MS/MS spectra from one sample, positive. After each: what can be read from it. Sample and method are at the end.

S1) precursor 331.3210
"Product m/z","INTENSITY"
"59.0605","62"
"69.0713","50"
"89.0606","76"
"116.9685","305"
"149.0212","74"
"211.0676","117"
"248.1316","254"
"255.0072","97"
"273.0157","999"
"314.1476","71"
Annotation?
Low-mass fragments fit 89.0606 C4H9O2+, 59.0605 C2H7N2+. RT = 3.9 min

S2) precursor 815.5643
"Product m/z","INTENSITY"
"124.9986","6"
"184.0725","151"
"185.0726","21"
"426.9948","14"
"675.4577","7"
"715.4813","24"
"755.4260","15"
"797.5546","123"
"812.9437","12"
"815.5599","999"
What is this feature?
Ion formula probably C44H81NO10P+. What was isolated is the M+1 isotope of that ion. RT = 3.9 min

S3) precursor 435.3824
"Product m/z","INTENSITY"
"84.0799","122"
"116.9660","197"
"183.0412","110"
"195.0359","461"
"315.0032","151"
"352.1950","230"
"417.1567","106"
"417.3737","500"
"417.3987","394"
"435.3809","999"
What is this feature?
Neutral losses: H2O to 417.3737. Low-mass fragments fit 84.0799 C5H10N+. Commonly read as 84.0799 (lysine or pipecolate immonium), though other structures fit. RT = 4.0 min

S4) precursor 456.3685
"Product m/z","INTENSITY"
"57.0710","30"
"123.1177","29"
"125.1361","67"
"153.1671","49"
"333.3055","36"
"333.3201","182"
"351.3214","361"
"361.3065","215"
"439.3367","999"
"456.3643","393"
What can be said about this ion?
The ion is C26H50NO5+. This scan alone may not settle the call. RT = 4.0 min

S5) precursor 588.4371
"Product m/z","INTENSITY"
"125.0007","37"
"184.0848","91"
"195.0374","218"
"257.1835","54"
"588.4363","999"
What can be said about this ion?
A weak lead: LPC 24:1, C32H64NO7P, [M+H-H2O]+. RT = 4.0 min.
Fragment ions: 125.0007 C2H6O4P+ | 588.4363 C32H63NO6P+ (precursor)

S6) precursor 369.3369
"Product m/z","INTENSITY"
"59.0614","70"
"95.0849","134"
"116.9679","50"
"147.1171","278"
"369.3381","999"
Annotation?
Ion formula probably C23H45O3+. This scan alone may not settle the call. RT = 4.1 min.
Fragment ions: 95.0849 C7H11+ | 147.1171 C11H15+ | 369.3381 C23H45O3+ (precursor)

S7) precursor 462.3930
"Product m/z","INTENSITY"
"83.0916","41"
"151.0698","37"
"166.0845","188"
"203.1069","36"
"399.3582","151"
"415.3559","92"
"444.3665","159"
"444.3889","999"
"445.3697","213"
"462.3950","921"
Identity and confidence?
The ion is C29H52NO3+. This scan alone may not settle the call. RT = 4.1 min

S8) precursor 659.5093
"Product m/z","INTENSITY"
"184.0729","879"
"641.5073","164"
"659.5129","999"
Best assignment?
Likely the lipid SM 31:2;O2 (C36H71N2O6P, [M+H]+). This scan alone may not settle the call. RT = 4.1 min.
Fragment ions: 184.0729 C5H15NO4P+ | 659.5129 C36H72N2O6P+ (precursor)

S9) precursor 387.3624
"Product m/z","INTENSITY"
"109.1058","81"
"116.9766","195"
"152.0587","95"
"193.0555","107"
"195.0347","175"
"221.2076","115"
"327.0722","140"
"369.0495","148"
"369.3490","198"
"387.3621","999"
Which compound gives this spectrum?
Likely formula C27H46O ([M+H]+, ion C27H47O+). RT = 4.2 min

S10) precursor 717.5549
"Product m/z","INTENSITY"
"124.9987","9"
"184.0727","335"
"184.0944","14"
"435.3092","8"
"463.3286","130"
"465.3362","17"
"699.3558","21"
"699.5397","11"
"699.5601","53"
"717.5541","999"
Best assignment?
Likely formula C39H77N2O7P ([M+H]+, ion C39H78N2O7P+). Likely class: Sphingolipids. This scan alone may not settle the call. RT = 4.3 min.
Fragment ions: 184.0727 C5H15NO4P+ | 463.3286 C23H48N2O5P+ | 465.3362 C24H50O6P+ | 717.5541 C39H78N2O7P+ (precursor)

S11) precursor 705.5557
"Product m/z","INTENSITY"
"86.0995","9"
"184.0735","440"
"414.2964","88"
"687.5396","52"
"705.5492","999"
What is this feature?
Ion formula probably C38H78N2O7P+. RT = 4.4 min.
Fragment ions: 184.0735 C5H15NO4P+ | 414.2964 C19H45NO6P+ | 687.5396 C38H76N2O6P+ loss of H2O | 705.5492 C38H78N2O7P+ (precursor)

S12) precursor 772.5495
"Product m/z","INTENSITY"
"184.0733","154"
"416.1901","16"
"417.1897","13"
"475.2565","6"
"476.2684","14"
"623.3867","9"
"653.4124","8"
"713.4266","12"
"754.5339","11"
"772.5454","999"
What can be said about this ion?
A weak lead: PC 34:3;O, C42H78NO9P, [M+H]+. This ion alone may not settle the call. RT = 4.5 min.
Fragment ions: 184.0733 C5H15NO4P+ | 754.5339 C42H77NO8P+ loss of H2O | 772.5454 C42H79NO9P+ (precursor)

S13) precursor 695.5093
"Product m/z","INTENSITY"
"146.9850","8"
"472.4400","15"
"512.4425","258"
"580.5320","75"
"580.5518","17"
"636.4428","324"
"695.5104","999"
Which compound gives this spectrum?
The ion is C37H73N2NaO6P+. RT = 4.5 min

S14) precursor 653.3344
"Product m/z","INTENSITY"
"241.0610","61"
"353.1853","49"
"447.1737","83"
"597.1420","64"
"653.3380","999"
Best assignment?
Ion formula probably C33H50N4NaO6S+. RT = 4.6 min.
Fragment ions: 447.1737 C24H28N2NaO3S+ | 653.3380 C33H50N4NaO6S+ (precursor)
Candidates for C33H50N4O6S [M+Na]+, with the chance of each: Remikiren, CC(C)(C)S(=O)(=O)CC(Cc1ccccc1)C(=O)NC(Cc1cnc[nH]1)C(=O)NC(CC1CCCCC1)C(O)C(O)C1CC1 23% | something else 77%

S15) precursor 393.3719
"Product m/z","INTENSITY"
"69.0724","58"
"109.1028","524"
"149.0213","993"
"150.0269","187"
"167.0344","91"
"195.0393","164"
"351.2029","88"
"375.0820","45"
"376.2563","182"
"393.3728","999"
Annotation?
Ion formula probably C26H49O2+. This scan alone may not settle the call. RT = 4.6 min

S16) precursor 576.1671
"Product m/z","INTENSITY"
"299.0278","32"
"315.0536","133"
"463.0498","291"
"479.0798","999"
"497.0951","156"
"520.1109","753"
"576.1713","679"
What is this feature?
Formula candidates: C27H30NO13+ (100% of fragment height). RT = 4.6 min

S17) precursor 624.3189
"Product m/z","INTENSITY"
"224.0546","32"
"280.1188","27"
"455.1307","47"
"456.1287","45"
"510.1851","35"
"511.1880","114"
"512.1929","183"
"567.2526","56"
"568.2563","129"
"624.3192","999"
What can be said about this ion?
Formula candidates: C32H50NO9S+ (84% of fragment height). Neutral losses: C4H8 to 568.2563. RT = 4.7 min

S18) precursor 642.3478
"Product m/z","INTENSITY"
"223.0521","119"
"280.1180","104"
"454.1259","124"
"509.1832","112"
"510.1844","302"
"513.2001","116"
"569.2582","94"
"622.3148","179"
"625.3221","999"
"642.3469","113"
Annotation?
Neutral losses: NH3 to 625.3221. RT = 4.8 min

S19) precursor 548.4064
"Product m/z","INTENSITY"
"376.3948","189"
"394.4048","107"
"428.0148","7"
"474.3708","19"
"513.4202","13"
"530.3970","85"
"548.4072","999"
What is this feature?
Formula candidates: C36H54NO3+ (86% of fragment height); C31H54N3O5+ (86% of fragment height). If C36H54NO3+: fragments: 530.3970 C36H52NO2+, 474.3708 C33H48NO+. Neutral losses: H2O to 530.3970. RT = 4.8 min

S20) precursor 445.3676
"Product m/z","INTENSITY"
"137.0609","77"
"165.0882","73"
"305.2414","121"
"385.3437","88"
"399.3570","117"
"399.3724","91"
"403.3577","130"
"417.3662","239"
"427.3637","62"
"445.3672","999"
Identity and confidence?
Ion formula probably C29H49O3+. RT = 4.9 min

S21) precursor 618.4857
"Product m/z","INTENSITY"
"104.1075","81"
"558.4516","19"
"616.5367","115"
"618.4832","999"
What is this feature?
Ion formula probably C34H69NO6P+. RT = 5.0 min

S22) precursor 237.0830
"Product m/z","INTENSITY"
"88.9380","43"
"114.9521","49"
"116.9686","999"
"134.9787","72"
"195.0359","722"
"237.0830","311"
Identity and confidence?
Likely calcium adduct ion: CaC8H21O3S+. RT = 5.0 min

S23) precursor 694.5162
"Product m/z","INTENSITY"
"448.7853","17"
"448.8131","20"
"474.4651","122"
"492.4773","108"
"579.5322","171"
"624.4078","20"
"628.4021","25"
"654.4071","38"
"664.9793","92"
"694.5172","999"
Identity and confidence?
Formula candidates: C40H73NO6P+ (47% of fragment height). RT = 5.1 min

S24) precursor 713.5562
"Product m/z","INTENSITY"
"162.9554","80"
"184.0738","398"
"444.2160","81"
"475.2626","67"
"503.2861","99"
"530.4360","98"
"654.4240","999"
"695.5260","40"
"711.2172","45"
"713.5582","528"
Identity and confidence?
Ion formula probably C40H78N2O6P+. This scan alone may not settle the call. RT = 5.1 min

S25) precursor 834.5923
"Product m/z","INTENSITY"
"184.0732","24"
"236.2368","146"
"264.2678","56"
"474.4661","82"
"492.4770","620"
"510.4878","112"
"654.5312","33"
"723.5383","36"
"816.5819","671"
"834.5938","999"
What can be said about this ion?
A weak lead: Hex2Cer 32:1;O2, C44H83NO13, [M+H]+. RT = 5.2 min.
Fragment ions: 236.2368 C16H30N+ | 264.2678 C18H34N+ | 474.4661 C32H60NO+ | 492.4770 C32H62NO2+ | 510.4878 C32H64NO3+ | 654.5312 C38H72NO7+ | 723.5383 C42H75O9+ | 816.5819 C44H82NO12+ loss of H2O | 834.5938 C44H84NO13+ (precursor)

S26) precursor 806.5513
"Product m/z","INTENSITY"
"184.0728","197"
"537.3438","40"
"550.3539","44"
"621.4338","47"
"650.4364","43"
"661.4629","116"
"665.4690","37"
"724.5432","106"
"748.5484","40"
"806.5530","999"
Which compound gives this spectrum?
Ion formula probably C42H81NO11P+. RT = 5.3 min.
Fragment ions: 184.0728 C5H15NO4P+ | 550.3539 C27H53NO8P+ | 650.4364 C33H65NO9P+ | 748.5484 C40H79NO9P+ loss of C2H2O2 | 806.5530 C42H81NO11P+ (precursor)

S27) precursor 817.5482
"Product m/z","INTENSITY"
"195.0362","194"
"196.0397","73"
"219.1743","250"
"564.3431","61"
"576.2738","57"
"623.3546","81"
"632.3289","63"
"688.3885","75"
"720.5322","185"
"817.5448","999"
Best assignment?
Ion formula probably C48H73N4O7+. Likely class: Benzene and substituted derivatives. This scan alone may not settle the call. RT = 5.3 min.
Fragment ions: 219.1743 C15H23O+ | 564.3431 C33H46N3O5+ | 576.2738 C32H38N3O7+ | 623.3546 C35H49N3O7+• | 720.5322 C44H70N3O5+ loss of C4H3NO2 | 817.5448 C48H73N4O7+ (precursor)

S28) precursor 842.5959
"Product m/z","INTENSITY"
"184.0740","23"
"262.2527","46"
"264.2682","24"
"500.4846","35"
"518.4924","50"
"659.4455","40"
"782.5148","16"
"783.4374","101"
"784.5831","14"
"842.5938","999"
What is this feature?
Ion formula probably C46H84NO12+. This ion alone may not settle the call. RT = 5.4 min.
Fragment ions: 184.0740 C9H12O4+• | 262.2527 C18H32N+ | 264.2682 C18H34N+ | 500.4846 C34H62NO+ | 518.4924 C34H64NO2+ | 782.5148 C43H74O12+• | 842.5938 C46H84NO12+ (precursor)

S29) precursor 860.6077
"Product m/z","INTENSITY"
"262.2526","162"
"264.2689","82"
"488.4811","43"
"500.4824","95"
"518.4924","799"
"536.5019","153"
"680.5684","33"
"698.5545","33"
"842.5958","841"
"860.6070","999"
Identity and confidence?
A weak lead: Hex2Cer 34:2;O2, C46H85NO13, [M+H]+. RT = 5.4 min.
Fragment ions: 262.2526 C18H32N+ | 264.2689 C18H34N+ | 488.4811 C33H62NO+ | 500.4824 C34H62NO+ | 518.4924 C34H64NO2+ | 536.5019 C34H66NO3+ | 842.5958 C46H84NO12+ loss of H2O | 860.6070 C46H86NO13+ (precursor)

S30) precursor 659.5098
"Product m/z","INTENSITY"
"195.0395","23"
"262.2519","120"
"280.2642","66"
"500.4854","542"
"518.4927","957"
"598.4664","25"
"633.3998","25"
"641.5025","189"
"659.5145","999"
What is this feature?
A weak lead: PE-Cer 34:2;O2, C36H71N2O6P, [M+H]+. RT = 5.4 min.
Fragment ions: 262.2519 C18H32N+ | 280.2642 C18H34NO+ | 500.4854 C34H62NO+ | 518.4927 C34H64NO2+ | 641.5025 C36H70N2O5P+ loss of H2O | 659.5145 C36H72N2O6P+ (precursor)

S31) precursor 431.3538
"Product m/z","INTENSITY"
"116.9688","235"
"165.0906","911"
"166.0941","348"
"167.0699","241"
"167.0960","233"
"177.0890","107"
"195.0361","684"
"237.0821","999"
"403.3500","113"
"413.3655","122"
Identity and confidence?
Ion formula probably C28H47O3+. This scan alone may not settle the call. RT = 5.4 min

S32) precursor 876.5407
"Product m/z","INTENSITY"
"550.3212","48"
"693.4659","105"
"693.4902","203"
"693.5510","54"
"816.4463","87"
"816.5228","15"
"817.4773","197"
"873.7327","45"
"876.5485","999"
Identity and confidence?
Ion formula probably C55H74NO8+. RT = 5.7 min

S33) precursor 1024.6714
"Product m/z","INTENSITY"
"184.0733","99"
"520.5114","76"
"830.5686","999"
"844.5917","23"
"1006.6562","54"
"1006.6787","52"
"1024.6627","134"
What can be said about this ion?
Likely formula C52H97NO18 ([M+H]+, ion C52H98NO18+). This scan alone may not settle the call. RT = 5.7 min.
Fragment ions: 830.5686 C44H80NO13+
Candidates for C52H97NO18 [M+H]+, with the chance of each: CCCCCCCCCCCCCC=CC(O)C(COC1OC(CO)C(OC2OC(CO)C(OC3OC(CO)C(O)C(O)C3O)C(O)C2O)C(O)C1O)NC(=O)CCCCCCCCCCCCCCC 13% | CCCCCCCCCCCCCC=CC(O)C(COC1OC(COC2OC(COC3OC(CO)C(O)C(O)C3O)C(O)C(O)C2O)C(O)C(O)C1O)NC(=O)CCCCCCCCCCCCCCC 3% | something else 84%

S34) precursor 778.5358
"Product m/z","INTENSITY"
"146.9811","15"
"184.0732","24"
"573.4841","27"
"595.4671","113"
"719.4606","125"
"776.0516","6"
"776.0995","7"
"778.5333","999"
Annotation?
Ion formula probably C42H78NNaO8P+. Likely class: Glycerophospholipids. RT = 5.8 min.
Fragment ions: 146.9811 C2H5NaO4P+ | 719.4606 C39H69NaO8P+ loss of C3H9N | 778.5333 C42H78NNaO8P+ (precursor)

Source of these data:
Organism listed for the study: Homo sapiens/Rattus norvegicus
Study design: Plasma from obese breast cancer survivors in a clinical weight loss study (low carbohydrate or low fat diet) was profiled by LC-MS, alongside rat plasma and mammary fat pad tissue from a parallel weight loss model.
Sample: method: QTOF positive mode
Dataset: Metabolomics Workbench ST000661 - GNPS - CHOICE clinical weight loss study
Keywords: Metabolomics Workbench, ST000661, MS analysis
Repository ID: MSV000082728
